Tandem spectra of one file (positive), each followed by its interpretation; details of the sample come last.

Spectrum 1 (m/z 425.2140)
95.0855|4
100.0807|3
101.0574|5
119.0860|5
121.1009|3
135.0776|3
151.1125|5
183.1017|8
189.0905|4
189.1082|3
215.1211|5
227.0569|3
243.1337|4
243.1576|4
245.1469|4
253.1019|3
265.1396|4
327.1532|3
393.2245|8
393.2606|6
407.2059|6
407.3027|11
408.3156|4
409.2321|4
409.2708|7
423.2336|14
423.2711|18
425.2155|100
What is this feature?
Small ions: 121.1009 C9H13+, 119.0860 C9H11+, 95.0855 C7H11+. No confident formula. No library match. It comes off at 274 s.

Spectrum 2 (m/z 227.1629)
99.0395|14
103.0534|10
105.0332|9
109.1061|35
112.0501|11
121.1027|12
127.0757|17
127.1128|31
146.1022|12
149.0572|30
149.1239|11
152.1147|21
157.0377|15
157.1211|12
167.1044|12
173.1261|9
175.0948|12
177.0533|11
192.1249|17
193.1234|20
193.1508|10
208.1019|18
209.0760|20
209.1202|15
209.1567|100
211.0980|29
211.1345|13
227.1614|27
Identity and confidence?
Ion formula C13H23O3+; adduct and structure open. This scan alone may not settle the call. Some main peaks are unassigned, so the spectrum may be mixed. It comes off at 282 s.

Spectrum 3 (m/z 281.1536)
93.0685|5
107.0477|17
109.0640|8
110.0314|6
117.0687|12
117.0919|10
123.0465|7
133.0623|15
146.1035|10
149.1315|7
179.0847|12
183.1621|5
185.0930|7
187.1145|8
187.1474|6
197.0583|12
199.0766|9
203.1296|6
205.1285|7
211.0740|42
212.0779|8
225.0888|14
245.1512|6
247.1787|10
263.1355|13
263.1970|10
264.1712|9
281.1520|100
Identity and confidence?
Ion C19H21O2+, likely [M+H]+ of C19H20O2; structure open. It comes off at 285 s.

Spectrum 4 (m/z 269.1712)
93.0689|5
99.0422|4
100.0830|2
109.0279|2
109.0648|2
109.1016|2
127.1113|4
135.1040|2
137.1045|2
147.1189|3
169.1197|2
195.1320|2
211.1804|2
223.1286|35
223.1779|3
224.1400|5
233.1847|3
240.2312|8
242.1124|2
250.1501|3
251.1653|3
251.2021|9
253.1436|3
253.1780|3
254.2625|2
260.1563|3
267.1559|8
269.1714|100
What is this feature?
Losses from the precursor: C2H6O to 223.1286. No confident formula. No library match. It comes off at 294 s.

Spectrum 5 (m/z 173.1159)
95.0826|4
99.0443|6 <C5H7O2+ (C4H10O lost)>
109.0996|43 <C8H13+ (CH2O2 + H2O lost)>
114.0913|7
145.0551|5
154.1267|12
155.1066|33 <C9H15O2+ (H2O lost)>
173.1173|100 <precursor>
What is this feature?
Ion C9H17O3+, likely [M+H]+ of C9H16O3; structure open. (p = 0.88). It comes off at 295 s.
Structure candidates for C9H16O3 [M+H]+, most likely first: Hexacyclonate, O=C(O)CC1(CO)CCCCC1 (0.19) | something else (0.81)

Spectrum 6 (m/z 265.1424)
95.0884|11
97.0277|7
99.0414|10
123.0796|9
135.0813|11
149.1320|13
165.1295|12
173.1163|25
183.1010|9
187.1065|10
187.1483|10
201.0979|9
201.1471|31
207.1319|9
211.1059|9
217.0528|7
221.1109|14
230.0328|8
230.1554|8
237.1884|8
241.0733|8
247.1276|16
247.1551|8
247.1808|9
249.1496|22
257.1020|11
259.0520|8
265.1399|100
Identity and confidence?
Best ion formula, uncertain: C15H21O4+. It comes off at 297 s.

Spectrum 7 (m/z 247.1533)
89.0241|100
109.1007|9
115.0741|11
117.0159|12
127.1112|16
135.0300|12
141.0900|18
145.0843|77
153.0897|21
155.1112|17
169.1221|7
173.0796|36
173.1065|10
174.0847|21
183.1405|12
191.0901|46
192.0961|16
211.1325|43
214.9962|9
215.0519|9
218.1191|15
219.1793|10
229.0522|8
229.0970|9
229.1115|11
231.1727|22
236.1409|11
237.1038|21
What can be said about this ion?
Ion C12H23O5+, likely [M+H]+ of C12H22O5; structure open. It comes off at 300 s.

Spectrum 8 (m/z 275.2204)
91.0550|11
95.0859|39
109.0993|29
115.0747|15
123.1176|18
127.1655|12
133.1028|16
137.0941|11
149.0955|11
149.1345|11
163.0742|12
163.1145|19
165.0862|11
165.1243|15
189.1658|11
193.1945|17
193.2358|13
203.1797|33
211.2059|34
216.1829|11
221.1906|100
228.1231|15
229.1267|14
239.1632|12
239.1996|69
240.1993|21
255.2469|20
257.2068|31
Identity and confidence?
Best ion formula, uncertain: C15H31O4+. It comes off at 307 s.

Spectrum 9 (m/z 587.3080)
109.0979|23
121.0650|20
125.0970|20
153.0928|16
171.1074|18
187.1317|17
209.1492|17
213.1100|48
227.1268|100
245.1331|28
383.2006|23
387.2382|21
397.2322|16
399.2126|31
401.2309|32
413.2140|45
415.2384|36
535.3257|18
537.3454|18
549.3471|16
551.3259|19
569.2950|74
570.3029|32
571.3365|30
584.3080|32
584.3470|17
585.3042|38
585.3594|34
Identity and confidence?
Losses from the precursor: H2O to 569.2950, HCl to 551.3259. Small ions: 121.0650 C8H9O+. Candidate ion formulas, none certain: C33H44N2NaO6+, score 0.24; C30H43N4O8+, score 0.13. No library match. It comes off at 310 s.

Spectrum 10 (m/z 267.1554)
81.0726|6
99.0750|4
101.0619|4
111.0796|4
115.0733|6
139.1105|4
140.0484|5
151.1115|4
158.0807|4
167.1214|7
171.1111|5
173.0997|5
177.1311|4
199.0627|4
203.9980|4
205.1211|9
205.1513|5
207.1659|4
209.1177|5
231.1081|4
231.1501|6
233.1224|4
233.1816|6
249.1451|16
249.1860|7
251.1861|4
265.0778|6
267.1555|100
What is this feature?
Losses from the precursor: H2O to 249.1451. No confident formula. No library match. It comes off at 315 s.

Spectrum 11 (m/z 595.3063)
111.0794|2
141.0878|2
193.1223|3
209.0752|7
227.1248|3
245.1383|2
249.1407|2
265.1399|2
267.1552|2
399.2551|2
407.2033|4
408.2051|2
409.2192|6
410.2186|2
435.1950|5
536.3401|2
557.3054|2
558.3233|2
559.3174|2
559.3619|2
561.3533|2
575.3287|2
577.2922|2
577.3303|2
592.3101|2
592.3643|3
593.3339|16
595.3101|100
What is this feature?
Best ion formula, uncertain: C29H48NaO11+. Another ion of the same compound would help confirm this. It comes off at 315 s.

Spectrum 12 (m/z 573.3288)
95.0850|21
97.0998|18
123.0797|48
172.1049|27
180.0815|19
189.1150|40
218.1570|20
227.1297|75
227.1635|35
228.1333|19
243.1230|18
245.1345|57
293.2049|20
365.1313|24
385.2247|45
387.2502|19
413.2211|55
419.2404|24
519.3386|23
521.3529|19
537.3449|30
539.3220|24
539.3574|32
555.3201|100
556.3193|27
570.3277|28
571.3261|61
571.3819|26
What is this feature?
Best ion formula, uncertain: C29H49O11+. Another ion of the same compound would help confirm this. It comes off at 316 s.

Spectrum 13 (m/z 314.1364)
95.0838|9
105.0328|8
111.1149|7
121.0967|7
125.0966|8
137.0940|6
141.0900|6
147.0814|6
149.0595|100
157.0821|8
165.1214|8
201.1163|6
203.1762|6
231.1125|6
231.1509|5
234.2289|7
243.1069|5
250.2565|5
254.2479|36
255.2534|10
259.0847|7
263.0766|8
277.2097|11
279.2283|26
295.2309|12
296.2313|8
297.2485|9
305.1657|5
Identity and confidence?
Small ions: 165.1214 C6H17N2O3+, 125.0966 C8H13O+. No confident formula. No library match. It comes off at 319 s.

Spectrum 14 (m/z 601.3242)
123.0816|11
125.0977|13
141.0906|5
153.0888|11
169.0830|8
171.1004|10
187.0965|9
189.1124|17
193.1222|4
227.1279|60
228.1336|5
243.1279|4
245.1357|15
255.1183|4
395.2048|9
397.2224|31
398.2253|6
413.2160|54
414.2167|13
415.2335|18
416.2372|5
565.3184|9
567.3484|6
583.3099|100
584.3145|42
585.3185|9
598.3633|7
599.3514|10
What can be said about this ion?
Losses from the precursor: H2O to 583.3099. Candidate ion formulas, none certain: C34H46N2NaO6+, score 0.31; C31H45N4O8+, score 0.14. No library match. It comes off at 321 s.

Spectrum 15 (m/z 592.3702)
125.0973|12
171.1008|21 <C9H15O3+>
189.1113|35 <C9H17O4+>
190.1176|6
227.1268|100 <C12H19O4+>
228.1273|10
245.1367|35 <C12H21O5+>
246.1375|7
293.2094|7 <C18H29O3+>
369.2295|39
370.2362|11
383.2139|7
387.2379|76 <C20H35O7+>
388.2422|13
397.2222|23
399.2340|18 <C21H35O7+>
415.2321|52 <C21H35O8+>
416.2342|12
537.3417|7
539.3214|33 <C29H47O9+ (2 H2O + NH3 lost)>
540.3239|10
557.3336|67
558.3337|25 <C29H50O10+•>
559.3416|6
575.3416|42 <C29H51O11+ (NH3 lost)>
576.3491|10
577.3420|8
589.3994|12
Which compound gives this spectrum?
Best ion formula, uncertain: C29H54NO11+. It comes off at 325 s.

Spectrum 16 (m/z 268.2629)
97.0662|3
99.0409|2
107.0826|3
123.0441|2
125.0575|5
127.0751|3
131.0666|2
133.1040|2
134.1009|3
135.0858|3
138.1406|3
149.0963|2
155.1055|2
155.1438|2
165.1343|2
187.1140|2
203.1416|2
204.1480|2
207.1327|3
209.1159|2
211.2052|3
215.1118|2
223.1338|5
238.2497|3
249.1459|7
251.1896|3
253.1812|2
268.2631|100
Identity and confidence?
Best ion formula, uncertain: C17H34NO+. It comes off at 334 s.

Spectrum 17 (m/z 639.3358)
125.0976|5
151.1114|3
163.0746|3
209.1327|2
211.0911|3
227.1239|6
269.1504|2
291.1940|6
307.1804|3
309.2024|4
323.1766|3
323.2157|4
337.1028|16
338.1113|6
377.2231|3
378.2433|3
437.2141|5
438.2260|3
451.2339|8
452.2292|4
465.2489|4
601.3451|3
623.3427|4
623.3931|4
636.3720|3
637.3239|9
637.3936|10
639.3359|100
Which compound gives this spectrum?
Best ion formula, uncertain: C31H52NaO12+. Another ion of the same compound would help confirm this. It comes off at 341 s.

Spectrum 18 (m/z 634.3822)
149.0584|23 <C9H9O2+>
157.1089|6
189.1105|6 <C9H17O4+>
203.1249|6
227.1258|17 <C12H19O4+>
228.1317|6
241.1411|7 <C13H21O4+>
319.2214|19
337.1040|100 <C20H17O5+>
338.1067|21
397.2169|14 <C21H33O7+>
411.2406|21
412.2384|6
415.2278|12 <C21H35O8+>
429.2496|23
430.2468|12
563.3336|9
581.3303|12 <C31H49O10+ (2 H2O + NH3 lost)>
599.3436|25 <C31H51O11+ (H2O + NH3 lost)>
600.3641|6
617.3500|9 <C31H53O12+ (NH3 lost)>
617.3856|7
618.3590|6
631.3624|9
631.4161|7
632.3476|7
632.3826|9
634.3897|14
Which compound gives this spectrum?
Best ion formula, uncertain: C31H56NO12+. It comes off at 341 s.

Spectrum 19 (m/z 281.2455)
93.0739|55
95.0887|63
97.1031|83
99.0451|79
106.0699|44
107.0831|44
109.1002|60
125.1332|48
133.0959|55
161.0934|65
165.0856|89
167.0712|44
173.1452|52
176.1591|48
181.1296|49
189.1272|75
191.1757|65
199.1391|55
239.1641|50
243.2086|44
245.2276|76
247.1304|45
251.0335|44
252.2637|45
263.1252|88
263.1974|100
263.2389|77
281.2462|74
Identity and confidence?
Ion formula C18H33O2+; adduct and structure open. This scan alone may not settle the call. Some main peaks are unassigned, so the spectrum may be mixed. It comes off at 344 s.

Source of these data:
Study organism: Homo sapiens
Acquired on: maXis
Study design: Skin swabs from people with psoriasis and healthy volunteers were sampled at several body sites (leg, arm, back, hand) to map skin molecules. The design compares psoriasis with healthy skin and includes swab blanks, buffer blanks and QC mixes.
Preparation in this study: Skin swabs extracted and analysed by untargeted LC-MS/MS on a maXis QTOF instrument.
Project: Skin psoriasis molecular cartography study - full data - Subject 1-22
